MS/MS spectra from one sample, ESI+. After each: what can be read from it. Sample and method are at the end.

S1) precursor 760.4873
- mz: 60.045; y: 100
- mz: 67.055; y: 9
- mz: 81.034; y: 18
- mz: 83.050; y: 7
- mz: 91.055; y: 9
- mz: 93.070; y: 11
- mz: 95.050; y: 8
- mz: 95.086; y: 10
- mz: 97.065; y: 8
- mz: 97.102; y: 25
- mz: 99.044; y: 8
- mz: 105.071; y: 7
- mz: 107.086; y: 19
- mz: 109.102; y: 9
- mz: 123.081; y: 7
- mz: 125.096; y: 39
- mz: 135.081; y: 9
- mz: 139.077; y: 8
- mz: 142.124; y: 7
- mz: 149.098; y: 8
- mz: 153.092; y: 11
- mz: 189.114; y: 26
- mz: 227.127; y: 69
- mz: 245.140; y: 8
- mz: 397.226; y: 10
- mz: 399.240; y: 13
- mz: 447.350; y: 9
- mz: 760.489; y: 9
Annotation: Fragments with one fitting formula: 142.124 C8H16NO+, 109.102 C8H13+, 107.086 C8H11+, 97.102 C7H13+, 95.086 C7H11+, 93.070 C7H9+, 91.055 C7H7+, 67.055 C5H7+, 60.045 C2H6NO+. No formula scored well. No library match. Elutes at 4.5 min.

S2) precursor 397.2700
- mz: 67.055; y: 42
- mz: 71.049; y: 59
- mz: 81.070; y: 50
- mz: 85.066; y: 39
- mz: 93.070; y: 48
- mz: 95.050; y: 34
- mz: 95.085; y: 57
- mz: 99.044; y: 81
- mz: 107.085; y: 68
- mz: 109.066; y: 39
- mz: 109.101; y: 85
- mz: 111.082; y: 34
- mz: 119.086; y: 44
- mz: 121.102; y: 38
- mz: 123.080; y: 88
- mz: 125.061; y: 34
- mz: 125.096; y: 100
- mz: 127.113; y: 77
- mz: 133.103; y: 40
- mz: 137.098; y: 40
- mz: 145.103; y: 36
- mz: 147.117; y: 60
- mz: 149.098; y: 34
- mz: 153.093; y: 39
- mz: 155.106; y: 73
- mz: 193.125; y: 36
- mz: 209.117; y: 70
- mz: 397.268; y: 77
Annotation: Fragments with one fitting formula: 127.113 C8H15O+, 121.102 C9H13+, 119.086 C9H11+, 111.082 C7H11O+, 109.066 C7H9O+, 107.085 C8H11+, 93.070 C7H9+, 81.070 C6H9+, 67.055 C5H7+. Candidate ion formulas, none certain: C21H37N2O5+, score 0.25; C26H37O3+, score 0.14. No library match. Elutes at 4.0 min.

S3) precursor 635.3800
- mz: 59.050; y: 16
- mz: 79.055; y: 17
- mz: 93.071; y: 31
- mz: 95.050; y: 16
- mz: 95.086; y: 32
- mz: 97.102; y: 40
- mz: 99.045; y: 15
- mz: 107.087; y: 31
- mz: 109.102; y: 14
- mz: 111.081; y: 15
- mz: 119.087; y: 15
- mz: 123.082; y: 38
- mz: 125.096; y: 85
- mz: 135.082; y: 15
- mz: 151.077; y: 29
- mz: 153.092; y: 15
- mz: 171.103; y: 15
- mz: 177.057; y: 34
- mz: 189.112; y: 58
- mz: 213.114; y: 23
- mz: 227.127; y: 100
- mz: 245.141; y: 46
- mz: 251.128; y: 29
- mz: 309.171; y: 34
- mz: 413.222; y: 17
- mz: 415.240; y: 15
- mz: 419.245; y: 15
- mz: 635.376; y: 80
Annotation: Fragments with one fitting formula: 109.102 C8H13+, 107.087 C8H11+, 97.102 C7H13+, 95.086 C7H11+, 93.071 C7H9+, 79.055 C6H7+, 59.050 C3H7O+. No formula scored well. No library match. Elutes at 4.2 min.

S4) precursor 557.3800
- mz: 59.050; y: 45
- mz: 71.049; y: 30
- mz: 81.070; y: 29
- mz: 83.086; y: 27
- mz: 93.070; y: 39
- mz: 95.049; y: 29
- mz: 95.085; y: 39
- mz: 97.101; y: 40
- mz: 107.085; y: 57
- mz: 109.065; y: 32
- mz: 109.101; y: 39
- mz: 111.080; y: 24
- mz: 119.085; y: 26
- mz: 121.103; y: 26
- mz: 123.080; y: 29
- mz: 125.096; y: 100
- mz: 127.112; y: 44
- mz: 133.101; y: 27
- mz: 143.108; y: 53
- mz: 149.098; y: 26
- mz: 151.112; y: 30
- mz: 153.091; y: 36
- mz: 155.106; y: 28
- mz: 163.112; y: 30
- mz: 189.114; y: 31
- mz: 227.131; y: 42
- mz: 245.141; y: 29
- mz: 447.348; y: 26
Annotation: Fragments with one fitting formula: 133.101 C10H13+, 121.103 C9H13+, 119.085 C9H11+, 109.101 C8H13+, 97.101 C7H13+, 83.086 C6H11+, 81.070 C6H9+, 59.050 C3H7O+. No formula scored well. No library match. Elutes at 4.5 min.

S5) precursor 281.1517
- mz: 55.055; y: 17; assignment: C4H7+
- mz: 71.050; y: 19; assignment: C4H7O+
- mz: 71.086; y: 27; assignment: C5H11+
- mz: 81.070; y: 28; assignment: C6H9+
- mz: 93.071; y: 19; assignment: C7H9+ (C12H12O2 lost)
- mz: 95.050; y: 19; assignment: C6H7O+ (C13H14O lost)
- mz: 95.085; y: 35; assignment: C7H11+ (C12H10O2 lost)
- mz: 97.066; y: 18; assignment: C6H9O+ (C13H12O lost)
- mz: 99.081; y: 18; assignment: C6H11O+ (C13H10O lost)
- mz: 107.049; y: 100; assignment: C7H7O+ (C12H14O lost)
- mz: 107.087; y: 27; assignment: C8H11+ (C11H10O2 lost)
- mz: 109.066; y: 26; assignment: C7H9O+ (C12H12O lost)
- mz: 109.102; y: 26; assignment: C8H13+ (C11H8O2 lost)
- mz: 117.070; y: 33; assignment: C9H9+ (C10H12O2 lost)
- mz: 121.103; y: 22; assignment: C9H13+ (C10H8O2 lost)
- mz: 123.044; y: 38; assignment: C7H7O2+ (C12H14 lost)
- mz: 123.082; y: 20
- mz: 131.087; y: 19
- mz: 133.065; y: 91; assignment: C9H9O+ (C10H12O lost)
- mz: 135.082; y: 19
- mz: 147.081; y: 33; assignment: C10H11O+ (C9H10O lost)
- mz: 187.115; y: 26
- mz: 211.075; y: 95; assignment: C14H11O2+ (C5H10 lost)
- mz: 212.082; y: 19
- mz: 225.091; y: 35; assignment: C15H13O2+ (C4H8 lost)
- mz: 239.111; y: 19
- mz: 263.168; y: 24
- mz: 281.154; y: 47; assignment: C19H21O2+ precursor
Annotation: C19H21O2+; most likely C19H20O2 as [M+H]+. No structure assigned. Elutes at 4.2 min.
Chance of each structure for C19H20O2 [M+H]+: Oc1ccc2cc1Oc1ccc(cc1)CCCC=CCC2 46% | something else 54%

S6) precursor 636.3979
- mz: 55.055; y: 13; assignment: C4H7+
- mz: 59.050; y: 9; assignment: C3H7O+
- mz: 67.055; y: 17; assignment: C5H7+
- mz: 81.071; y: 22; assignment: C6H9+
- mz: 83.086; y: 10; assignment: C6H11+
- mz: 85.065; y: 16; assignment: C5H9O+
- mz: 93.071; y: 22; assignment: C7H9+
- mz: 95.086; y: 16; assignment: C7H11+
- mz: 97.101; y: 48; assignment: C7H13+
- mz: 107.085; y: 32; assignment: C8H11+
- mz: 109.102; y: 20; assignment: C8H13+
- mz: 119.087; y: 15; assignment: C9H11+
- mz: 123.081; y: 10
- mz: 125.096; y: 75
- mz: 133.101; y: 35; assignment: C10H13+
- mz: 135.081; y: 10; assignment: C9H11O+
- mz: 143.108; y: 17; assignment: C8H15O2+
- mz: 151.114; y: 30
- mz: 161.097; y: 8; assignment: C11H13O+
- mz: 171.103; y: 17
- mz: 189.112; y: 57; assignment: C9H17O4+
- mz: 227.127; y: 100; assignment: C12H19O4+
- mz: 245.138; y: 41; assignment: C12H21O5+
- mz: 253.146; y: 8
- mz: 387.245; y: 8
- mz: 415.240; y: 17
- mz: 431.272; y: 19
- mz: 447.356; y: 18
Annotation: Tentative composition C31H58NO12+. Elutes at 4.6 min.

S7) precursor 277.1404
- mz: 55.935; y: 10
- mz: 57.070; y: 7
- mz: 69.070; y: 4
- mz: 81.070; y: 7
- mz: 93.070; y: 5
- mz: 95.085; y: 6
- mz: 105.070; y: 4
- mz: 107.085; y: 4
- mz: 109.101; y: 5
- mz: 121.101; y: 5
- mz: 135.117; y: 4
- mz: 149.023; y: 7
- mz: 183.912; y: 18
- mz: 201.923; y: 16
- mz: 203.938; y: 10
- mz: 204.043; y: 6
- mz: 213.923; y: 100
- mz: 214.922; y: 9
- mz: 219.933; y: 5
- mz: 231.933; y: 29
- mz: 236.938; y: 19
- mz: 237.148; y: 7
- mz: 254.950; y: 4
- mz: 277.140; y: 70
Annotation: Composition C14H22NaO4+; not identified further. Another ion of the same compound would help confirm this. Some main peaks are unassigned, so the spectrum may be mixed. Elutes at 4.5 min.

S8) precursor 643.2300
- mz: 95.050; y: 7; assignment: C6H7O+
- mz: 99.044; y: 7; assignment: C5H7O2+
- mz: 107.050; y: 6; assignment: C7H7O+
- mz: 109.066; y: 11; assignment: C7H9O+
- mz: 123.082; y: 11
- mz: 125.098; y: 13
- mz: 131.050; y: 7; assignment: C9H7O+
- mz: 133.066; y: 6
- mz: 155.072; y: 6
- mz: 161.060; y: 7; assignment: C10H9O2+
- mz: 163.077; y: 11; assignment: C10H11O2+
- mz: 165.093; y: 7
- mz: 167.070; y: 69; assignment: C9H11O3+
- mz: 168.074; y: 9
- mz: 173.062; y: 13
- mz: 181.050; y: 100; assignment: C9H9O4+
- mz: 181.088; y: 6
- mz: 182.056; y: 7
- mz: 191.070; y: 88; assignment: C11H11O3+
- mz: 192.076; y: 13
- mz: 209.083; y: 6; assignment: C11H13O4+
- mz: 219.103; y: 6; assignment: C13H15O3+
- mz: 225.079; y: 18
- mz: 233.083; y: 12
- mz: 235.099; y: 7
- mz: 263.093; y: 10; assignment: C14H15O5+
- mz: 417.154; y: 21; assignment: C22H25O8+
- mz: 447.353; y: 6
Annotation: C33H39O13+; most likely C33H38O13 as [M+H]+. No structure assigned. Elutes at 3.8 min.

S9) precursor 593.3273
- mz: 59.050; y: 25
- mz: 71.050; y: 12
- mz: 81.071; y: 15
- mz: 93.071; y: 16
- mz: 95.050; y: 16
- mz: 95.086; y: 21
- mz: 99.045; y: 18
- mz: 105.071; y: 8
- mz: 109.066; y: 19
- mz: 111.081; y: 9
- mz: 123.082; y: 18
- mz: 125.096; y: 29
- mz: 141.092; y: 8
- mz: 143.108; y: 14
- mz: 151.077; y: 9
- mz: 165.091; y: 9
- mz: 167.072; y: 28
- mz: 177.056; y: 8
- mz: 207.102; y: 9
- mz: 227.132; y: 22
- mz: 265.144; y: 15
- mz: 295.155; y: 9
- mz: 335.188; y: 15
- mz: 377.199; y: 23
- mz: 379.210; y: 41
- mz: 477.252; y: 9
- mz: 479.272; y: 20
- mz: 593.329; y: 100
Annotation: Fragments with one fitting formula: 141.092 C8H13O2+, 109.066 C7H9O+, 105.071 C8H9+, 95.086 C7H11+, 93.071 C7H9+, 81.071 C6H9+, 59.050 C3H7O+. No formula scored well. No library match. Elutes at 3.9 min.

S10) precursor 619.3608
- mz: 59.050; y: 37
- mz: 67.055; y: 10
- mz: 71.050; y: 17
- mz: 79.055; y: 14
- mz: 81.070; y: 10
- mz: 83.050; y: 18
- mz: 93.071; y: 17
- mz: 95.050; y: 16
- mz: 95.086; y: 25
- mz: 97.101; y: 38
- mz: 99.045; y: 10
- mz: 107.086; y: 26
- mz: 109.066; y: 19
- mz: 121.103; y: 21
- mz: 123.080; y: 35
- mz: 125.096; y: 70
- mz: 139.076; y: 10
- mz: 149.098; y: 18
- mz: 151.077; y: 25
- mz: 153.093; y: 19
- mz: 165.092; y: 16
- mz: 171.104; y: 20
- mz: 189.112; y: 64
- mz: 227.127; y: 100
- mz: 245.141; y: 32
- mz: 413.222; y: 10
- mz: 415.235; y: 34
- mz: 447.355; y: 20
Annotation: Fragments with one fitting formula: 121.103 C9H13+, 107.086 C8H11+, 97.101 C7H13+, 95.086 C7H11+, 93.071 C7H9+, 81.070 C6H9+, 79.055 C6H7+, 67.055 C5H7+, 59.050 C3H7O+. No formula scored well. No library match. Elutes at 4.3 min.

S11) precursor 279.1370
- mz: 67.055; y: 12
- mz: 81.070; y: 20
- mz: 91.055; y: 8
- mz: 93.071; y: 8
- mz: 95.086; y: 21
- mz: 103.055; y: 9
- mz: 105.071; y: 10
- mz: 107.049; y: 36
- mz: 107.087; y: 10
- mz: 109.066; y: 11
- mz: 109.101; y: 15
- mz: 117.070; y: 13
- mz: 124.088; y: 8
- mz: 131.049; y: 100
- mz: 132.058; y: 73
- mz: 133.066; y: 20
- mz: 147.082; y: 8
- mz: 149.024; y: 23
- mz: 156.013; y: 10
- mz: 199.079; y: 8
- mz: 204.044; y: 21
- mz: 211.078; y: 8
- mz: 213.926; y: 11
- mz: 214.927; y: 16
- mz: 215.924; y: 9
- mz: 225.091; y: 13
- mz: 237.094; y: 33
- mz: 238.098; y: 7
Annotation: Candidate ion formulas, none certain: C19H19O2+, score 0.75; C11H23N2O4S+, score 0.19. If C19H19O2+: assigned ions: 225.091 C15H13O2+, 133.066 C9H9O+, 131.049 C9H7O+, 117.070 C9H9+, 109.101 C8H13+, 109.066 C7H9O+, 107.087 C8H11+, 107.049 C7H7O+, 105.071 C8H9+, 103.055 C8H7+, 95.086 C7H11+, 93.071 C7H9+, 91.055 C7H7+, 81.070 C6H9+, 67.055 C5H7+. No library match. Elutes at 4.2 min.

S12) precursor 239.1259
- mz: 57.071; y: 10; assignment: C4H9+ (C9H10O4 lost)
- mz: 59.050; y: 24; assignment: C3H7O+ (C10H12O3 lost)
- mz: 67.055; y: 10; assignment: C5H7+ (C8H12O4 lost)
- mz: 69.071; y: 10; assignment: C5H9+ (C8H10O4 lost)
- mz: 71.086; y: 10; assignment: C5H11+ (C8H8O4 lost)
- mz: 81.071; y: 14; assignment: C6H9+ (C7H10O4 lost)
- mz: 83.086; y: 9; assignment: C6H11+ (C7H8O4 lost)
- mz: 93.071; y: 11; assignment: C7H9+ (C6H10O4 lost)
- mz: 95.050; y: 10; assignment: C6H7O+ (C7H12O3 lost)
- mz: 95.086; y: 17; assignment: C7H11+ (C6H8O4 lost)
- mz: 97.066; y: 11; assignment: C6H9O+ (C7H10O3 lost)
- mz: 99.045; y: 15; assignment: C5H7O2+ (C8H12O2 lost)
- mz: 105.034; y: 37; assignment: C7H5O+ (C6H14O3 lost)
- mz: 105.071; y: 12; assignment: C8H9+ (C5H10O4 lost)
- mz: 109.030; y: 15; assignment: C6H5O2+ (C7H14O2 lost)
- mz: 109.066; y: 11; assignment: C7H9O+ (C6H10O3 lost)
- mz: 109.102; y: 13; assignment: C8H13+ (C5H6O4 lost)
- mz: 119.087; y: 12; assignment: C9H11+ (C4H8O4 lost)
- mz: 123.082; y: 11
- mz: 125.098; y: 11
- mz: 147.117; y: 17; assignment: C11H15+ (C2H4O4 lost)
- mz: 153.093; y: 15
- mz: 163.075; y: 30; assignment: C10H11O2+ (C3H8O2 lost)
- mz: 175.114; y: 9
- mz: 199.999; y: 9
- mz: 221.120; y: 12
- mz: 222.153; y: 23
- mz: 239.126; y: 100; assignment: C13H19O4+ precursor
Annotation: Tentative composition C13H19O4+. This scan alone may not settle the call. Elutes at 3.9 min.

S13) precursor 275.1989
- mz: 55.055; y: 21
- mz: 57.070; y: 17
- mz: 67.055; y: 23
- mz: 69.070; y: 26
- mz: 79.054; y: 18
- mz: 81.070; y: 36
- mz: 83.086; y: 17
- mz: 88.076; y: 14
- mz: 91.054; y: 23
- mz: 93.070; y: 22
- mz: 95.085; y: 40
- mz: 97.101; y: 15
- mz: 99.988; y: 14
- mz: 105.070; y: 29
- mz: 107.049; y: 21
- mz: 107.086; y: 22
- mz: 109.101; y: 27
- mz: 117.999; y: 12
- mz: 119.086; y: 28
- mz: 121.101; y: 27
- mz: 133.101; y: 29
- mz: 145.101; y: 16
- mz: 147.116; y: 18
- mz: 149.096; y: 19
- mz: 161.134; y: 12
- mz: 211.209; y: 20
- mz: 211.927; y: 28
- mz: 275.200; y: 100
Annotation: Fragments with one fitting formula: 133.101 C10H13+, 121.101 C9H13+, 119.086 C9H11+, 107.086 C8H11+, 97.101 C7H13+, 91.054 C7H7+, 88.076 C4H10NO+, 83.086 C6H11+, 81.070 C6H9+, 79.054 C6H7+, 69.070 C5H9+, 67.055 C5H7+, 57.070 C4H9+, 55.055 C4H7+. Often a marker: 91.054 (benzyl or tropylium); isomers are possible. No formula scored well. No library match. Elutes at 4.5 min.

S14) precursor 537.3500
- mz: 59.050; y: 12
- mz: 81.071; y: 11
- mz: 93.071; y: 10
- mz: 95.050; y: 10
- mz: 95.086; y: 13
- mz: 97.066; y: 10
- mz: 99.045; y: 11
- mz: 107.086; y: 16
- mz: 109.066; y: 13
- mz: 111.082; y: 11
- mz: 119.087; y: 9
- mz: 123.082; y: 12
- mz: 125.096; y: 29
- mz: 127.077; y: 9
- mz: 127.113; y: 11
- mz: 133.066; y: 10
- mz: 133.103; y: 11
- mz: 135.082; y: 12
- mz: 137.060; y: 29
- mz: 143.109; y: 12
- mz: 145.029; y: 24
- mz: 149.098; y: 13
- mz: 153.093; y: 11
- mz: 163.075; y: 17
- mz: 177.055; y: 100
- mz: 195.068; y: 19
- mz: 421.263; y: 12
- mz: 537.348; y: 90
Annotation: Fragments with one fitting formula: 127.077 C7H11O2+, 111.082 C7H11O+, 109.066 C7H9O+, 107.086 C8H11+, 95.086 C7H11+, 93.071 C7H9+, 81.071 C6H9+, 59.050 C3H7O+. No formula scored well. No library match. Elutes at 3.9 min.

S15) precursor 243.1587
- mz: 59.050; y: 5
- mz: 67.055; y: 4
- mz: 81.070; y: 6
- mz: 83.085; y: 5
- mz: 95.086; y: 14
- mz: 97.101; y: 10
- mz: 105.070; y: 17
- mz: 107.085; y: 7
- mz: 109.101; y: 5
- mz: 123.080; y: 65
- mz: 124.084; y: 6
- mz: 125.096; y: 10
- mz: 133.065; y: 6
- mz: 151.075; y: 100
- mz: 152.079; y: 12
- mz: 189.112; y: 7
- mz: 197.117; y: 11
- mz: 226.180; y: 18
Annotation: C13H23O4+; most likely C13H22O4 as [M+H]+. No structure assigned. Elutes at 3.7 min.

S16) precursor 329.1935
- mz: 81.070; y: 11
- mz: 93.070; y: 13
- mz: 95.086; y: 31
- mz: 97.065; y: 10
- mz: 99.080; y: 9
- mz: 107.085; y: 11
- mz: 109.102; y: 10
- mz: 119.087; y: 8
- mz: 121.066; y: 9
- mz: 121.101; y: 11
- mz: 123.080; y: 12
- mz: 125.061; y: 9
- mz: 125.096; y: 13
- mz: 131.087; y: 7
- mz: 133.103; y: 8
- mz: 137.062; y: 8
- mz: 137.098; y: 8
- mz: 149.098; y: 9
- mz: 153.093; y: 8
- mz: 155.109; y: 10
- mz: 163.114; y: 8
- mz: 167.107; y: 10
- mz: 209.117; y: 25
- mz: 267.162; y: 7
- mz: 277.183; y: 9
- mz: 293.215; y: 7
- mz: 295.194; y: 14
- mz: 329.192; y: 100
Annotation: Losses from the precursor: HCl to 293.215. Fragments with one fitting formula: 121.101 C9H13+, 109.102 C8H13+, 95.086 C7H11+, 81.070 C6H9+. No formula scored well. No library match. Elutes at 3.6 min.

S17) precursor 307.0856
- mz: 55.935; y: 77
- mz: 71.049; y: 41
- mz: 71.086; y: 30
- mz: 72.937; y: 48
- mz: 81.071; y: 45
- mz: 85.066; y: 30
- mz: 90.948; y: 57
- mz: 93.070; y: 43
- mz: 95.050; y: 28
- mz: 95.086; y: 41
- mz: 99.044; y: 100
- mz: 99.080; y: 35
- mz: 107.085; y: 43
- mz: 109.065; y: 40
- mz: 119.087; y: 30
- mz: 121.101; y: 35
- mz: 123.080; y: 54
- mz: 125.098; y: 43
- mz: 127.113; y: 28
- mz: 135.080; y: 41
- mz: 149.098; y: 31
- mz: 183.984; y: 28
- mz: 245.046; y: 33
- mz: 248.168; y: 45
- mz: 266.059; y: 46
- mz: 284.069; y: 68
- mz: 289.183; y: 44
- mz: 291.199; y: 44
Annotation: Fragments with one fitting formula: 127.113 C8H15O+, 121.101 C9H13+, 95.086 C7H11+, 81.071 C6H9+, 71.086 C5H11+. No formula scored well. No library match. Elutes at 3.8 min.

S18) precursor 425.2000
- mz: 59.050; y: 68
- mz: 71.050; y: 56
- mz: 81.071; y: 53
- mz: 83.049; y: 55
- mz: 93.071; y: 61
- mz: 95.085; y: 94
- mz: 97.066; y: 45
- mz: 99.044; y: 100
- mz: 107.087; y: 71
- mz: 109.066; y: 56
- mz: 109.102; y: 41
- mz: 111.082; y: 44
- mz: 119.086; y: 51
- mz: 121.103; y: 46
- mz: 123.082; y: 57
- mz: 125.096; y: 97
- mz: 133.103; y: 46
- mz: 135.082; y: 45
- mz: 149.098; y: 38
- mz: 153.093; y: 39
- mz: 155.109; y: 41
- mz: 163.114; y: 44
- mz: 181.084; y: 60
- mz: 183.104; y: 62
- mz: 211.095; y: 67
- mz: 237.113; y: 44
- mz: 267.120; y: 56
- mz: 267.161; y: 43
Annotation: Fragments with one fitting formula: 121.103 C9H13+, 119.086 C9H11+, 111.082 C7H11O+, 109.102 C8H13+, 109.066 C7H9O+, 107.087 C8H11+, 97.066 C6H9O+, 93.071 C7H9+, 81.071 C6H9+, 59.050 C3H7O+. Candidate ion formulas, none certain: C22H33O6S+, score 0.09. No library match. Elutes at 3.9 min.

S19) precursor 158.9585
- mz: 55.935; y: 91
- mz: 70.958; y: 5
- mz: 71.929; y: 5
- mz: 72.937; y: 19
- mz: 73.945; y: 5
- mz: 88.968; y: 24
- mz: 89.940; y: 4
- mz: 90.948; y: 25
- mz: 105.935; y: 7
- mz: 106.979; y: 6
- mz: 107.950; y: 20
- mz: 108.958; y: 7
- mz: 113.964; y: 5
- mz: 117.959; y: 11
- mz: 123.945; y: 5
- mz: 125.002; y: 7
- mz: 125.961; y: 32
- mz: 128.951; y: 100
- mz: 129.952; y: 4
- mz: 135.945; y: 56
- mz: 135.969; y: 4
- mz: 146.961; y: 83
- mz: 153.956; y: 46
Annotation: Reads as inorganic or metal-containing ion. Elutes at 4.4 min.

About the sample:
Source: Homo sapiens
Acquired on: Q Exactive
Study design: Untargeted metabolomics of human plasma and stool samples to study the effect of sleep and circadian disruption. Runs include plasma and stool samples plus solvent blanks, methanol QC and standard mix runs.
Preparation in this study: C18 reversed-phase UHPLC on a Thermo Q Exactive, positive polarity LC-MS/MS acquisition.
Method: C18 RP-UHPLC, positive mode, Q Exactive
Material: feces
Dataset: ONR HumanStudy
